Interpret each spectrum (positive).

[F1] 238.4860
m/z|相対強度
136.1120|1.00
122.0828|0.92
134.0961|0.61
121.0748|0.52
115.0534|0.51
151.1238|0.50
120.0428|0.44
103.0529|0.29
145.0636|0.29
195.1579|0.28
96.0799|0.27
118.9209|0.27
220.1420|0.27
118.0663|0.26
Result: Not annotated. Retention time: 4.4 min.

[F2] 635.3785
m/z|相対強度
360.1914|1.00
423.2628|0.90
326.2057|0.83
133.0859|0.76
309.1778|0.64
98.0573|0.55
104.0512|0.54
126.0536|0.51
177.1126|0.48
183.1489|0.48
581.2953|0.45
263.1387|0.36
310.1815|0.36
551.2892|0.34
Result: Composition C28H59O15+; not identified further. This scan alone may not settle the call. Much of the strong signal is not assigned to this ion. Retention time: 5.3 min.

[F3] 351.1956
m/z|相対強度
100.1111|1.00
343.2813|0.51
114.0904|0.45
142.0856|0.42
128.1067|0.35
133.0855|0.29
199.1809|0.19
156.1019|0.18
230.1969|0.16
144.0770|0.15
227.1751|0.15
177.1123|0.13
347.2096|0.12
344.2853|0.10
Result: Fragments with one fitting formula: 100.1111 C6H14N+. Retention time: 5.3 min.

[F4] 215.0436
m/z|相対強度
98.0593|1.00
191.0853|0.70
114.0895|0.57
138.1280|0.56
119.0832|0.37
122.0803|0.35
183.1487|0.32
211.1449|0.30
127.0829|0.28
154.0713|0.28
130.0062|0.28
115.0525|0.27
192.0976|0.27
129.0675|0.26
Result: No annotation. Retention time: 7.8 min.

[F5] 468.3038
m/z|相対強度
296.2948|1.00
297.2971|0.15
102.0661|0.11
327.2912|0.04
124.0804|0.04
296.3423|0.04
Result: Best ion formula, uncertain: C22H47NO7P+. Likely class: Glycerophospholipids. (p = 0.84). Retention time: 11.1 min.
Annotated peaks: 327.2912: C20H39O3+; 296.2948: C19H38NO+

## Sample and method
Sample origin: Photorhabdus or Xenorhabdus
Mass spectrometer: impact
Preparation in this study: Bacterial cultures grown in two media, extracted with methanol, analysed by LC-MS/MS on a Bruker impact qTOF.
Material: bacterial culture extract
Method: Bruker impact qTOF LC-MS/MS
Extract: methanol
Data set: PhotoXeno Thai screen
Repository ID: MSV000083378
